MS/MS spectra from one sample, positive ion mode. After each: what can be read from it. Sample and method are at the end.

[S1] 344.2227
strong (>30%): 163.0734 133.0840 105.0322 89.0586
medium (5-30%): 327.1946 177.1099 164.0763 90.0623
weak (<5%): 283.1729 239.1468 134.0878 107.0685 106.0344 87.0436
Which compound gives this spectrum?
Best ion formula, uncertain: C18H34NO3S+. Another ion of the same compound would help confirm this. Retention time: 2.6 min.
Assigned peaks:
- 105.0322: C7H5O+

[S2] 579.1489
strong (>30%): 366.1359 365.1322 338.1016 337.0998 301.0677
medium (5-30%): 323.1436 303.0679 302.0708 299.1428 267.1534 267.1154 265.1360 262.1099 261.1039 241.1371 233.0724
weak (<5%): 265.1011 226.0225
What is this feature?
Formula candidates: C25H27N2O14+ (100% of fragment height). Retention time: 2.7 min.

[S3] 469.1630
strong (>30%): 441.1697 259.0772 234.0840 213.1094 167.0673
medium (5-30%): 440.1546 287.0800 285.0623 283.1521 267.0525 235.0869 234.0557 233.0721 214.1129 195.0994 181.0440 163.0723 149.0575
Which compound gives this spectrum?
Best ion formula, uncertain: C20H30NaO11+. A better scan would help confirm this. Retention time: 2.8 min.
Ranked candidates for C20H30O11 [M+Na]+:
- COc1cc(C=CCO)cc(OC)c1OC(CO)COC1OC(CO)C(O)C(O)C1O 0.22
- something else 0.78
Assigned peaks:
- 149.0575: C7H10NaO2+
- 163.0723: C8H12NaO2+
- 167.0673: C7H12NaO3+
- 195.0994: C9H16NaO3+
- 213.1094: C9H18NaO4+
- 259.0772: C9H16NaO7+
- 267.0525: C12H11O7+
- 285.0623: C12H13O8+
- 287.0800: C12H15O8+
- 441.1697: C19H30NaO10+ (loss of CO)

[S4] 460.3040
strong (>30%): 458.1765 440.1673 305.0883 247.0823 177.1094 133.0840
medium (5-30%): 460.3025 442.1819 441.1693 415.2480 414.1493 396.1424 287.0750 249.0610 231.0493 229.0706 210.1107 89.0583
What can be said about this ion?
Mass differences fit C2H7N to 415.2480. By mass alone: 89.0583 C4H9O2+. Often a marker: 89.0583 (polyethylene glycol unit); isomers are possible. Retention time: 3.0 min.

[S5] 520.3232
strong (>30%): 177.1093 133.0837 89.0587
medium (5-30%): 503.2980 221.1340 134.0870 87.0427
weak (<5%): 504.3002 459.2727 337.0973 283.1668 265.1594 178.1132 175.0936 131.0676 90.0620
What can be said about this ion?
Mass differences fit NH3 to 503.2980. By mass alone: 89.0587 C4H9O2+, 87.0427 C4H7O2+. Often a marker: 89.0587 (polyethylene glycol unit); isomers are possible. Retention time: 3.2 min.

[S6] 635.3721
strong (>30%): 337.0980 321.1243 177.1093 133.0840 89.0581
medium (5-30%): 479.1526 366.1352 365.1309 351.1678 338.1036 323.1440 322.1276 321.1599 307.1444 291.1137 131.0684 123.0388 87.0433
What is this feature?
By mass alone: 89.0581 C4H9O2+, 87.0433 C4H7O2+. Often a marker: 89.0581 (polyethylene glycol unit); isomers are possible. Retention time: 3.5 min.

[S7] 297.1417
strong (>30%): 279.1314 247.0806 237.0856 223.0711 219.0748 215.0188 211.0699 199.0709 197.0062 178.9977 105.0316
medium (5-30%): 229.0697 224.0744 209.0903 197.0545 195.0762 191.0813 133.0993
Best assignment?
Mass differences fit H2O to 279.1314. Retention time: 3.8 min.

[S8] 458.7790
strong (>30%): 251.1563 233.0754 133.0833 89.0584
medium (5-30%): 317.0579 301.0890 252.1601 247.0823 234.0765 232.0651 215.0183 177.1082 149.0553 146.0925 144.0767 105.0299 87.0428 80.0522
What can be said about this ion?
By mass alone: 89.0584 C4H9O2+, 87.0428 C4H7O2+. Often a marker: 89.0584 (polyethylene glycol unit); isomers are possible. Retention time: 3.8 min.

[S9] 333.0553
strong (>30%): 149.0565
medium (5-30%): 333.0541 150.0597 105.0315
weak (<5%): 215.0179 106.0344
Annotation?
Formula candidates: C15H13N2O5S+ (95% of fragment height). Retention time: 3.9 min.

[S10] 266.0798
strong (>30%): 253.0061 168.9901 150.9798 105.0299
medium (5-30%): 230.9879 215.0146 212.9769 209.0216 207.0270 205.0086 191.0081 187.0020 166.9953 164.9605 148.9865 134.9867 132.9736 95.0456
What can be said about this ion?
Formula candidates: C7H18NNaO6P+ (68% of fragment height). Retention time: 4.6 min.

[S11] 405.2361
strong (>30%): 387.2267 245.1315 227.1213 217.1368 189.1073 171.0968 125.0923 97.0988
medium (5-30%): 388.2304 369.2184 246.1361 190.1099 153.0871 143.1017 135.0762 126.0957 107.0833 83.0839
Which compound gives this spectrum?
Mass differences fit H2O to 387.2267, 2 H2O to 369.2184. By mass alone: 83.0839 C6H11+. Retention time: 4.7 min.

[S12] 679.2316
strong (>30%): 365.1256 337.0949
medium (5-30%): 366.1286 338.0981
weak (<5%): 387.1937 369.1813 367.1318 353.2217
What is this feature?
Formula candidates: C32H39O16+ (98% of fragment height). Retention time: 4.8 min.

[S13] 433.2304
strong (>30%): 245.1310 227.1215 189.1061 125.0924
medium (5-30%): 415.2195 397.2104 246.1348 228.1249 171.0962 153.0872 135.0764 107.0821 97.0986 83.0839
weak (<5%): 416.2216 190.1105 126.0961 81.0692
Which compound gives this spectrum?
Mass differences fit H2O to 415.2195, 2 H2O to 397.2104. By mass alone: 83.0839 C6H11+. Retention time: 4.9 min.

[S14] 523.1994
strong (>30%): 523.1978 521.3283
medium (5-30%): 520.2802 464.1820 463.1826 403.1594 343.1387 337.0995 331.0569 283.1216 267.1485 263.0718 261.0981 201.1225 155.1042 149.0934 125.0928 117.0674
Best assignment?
Mass differences fit C2H4O2 to 463.1826, C6H12O6 to 343.1387. Retention time: 5.0 min.

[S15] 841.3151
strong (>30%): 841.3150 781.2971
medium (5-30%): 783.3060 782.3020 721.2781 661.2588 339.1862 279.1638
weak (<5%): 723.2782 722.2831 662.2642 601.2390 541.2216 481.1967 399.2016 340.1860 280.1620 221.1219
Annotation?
Mass differences fit C2H4O2 to 781.2971, C6H12O6 to 661.2588. Retention time: 5.7 min.

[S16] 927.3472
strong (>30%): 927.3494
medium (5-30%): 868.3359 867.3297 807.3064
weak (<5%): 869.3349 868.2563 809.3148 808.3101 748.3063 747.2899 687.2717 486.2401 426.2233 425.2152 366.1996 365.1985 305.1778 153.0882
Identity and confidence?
Mass differences fit C2H4O2 to 867.3297, C6H12O6 to 747.2899. Retention time: 5.9 min.

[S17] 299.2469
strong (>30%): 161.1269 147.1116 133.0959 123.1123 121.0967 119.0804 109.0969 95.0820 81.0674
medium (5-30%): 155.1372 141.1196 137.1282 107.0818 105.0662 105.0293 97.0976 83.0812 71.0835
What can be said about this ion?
Unassigned. Retention time: 6.1 min.

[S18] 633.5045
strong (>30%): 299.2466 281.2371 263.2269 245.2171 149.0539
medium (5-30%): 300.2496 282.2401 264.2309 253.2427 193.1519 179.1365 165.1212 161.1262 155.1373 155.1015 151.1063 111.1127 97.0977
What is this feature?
By mass alone: 151.1063 C5H15N2O3+. Retention time: 6.1 min.

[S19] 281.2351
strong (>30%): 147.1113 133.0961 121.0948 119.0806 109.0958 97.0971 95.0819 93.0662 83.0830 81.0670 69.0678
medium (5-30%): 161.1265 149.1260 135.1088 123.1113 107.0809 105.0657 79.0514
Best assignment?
Unassigned. Retention time: 6.7 min.

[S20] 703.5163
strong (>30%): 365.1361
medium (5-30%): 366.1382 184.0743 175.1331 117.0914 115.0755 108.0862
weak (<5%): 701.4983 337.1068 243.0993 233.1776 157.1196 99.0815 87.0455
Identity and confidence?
Best ion formula, uncertain: C40H72NaO8+. Another ion of the same compound would help confirm this. Retention time: 9.7 min.

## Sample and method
Source: Homo sapiens
Instrument: maXis
Preparation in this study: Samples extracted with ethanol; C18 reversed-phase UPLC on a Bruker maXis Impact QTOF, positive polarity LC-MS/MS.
Clinical group: healthy late preterm infant
Method: C18 RP-UPLC maXis Impact positive mode
Material: oral cavity swab
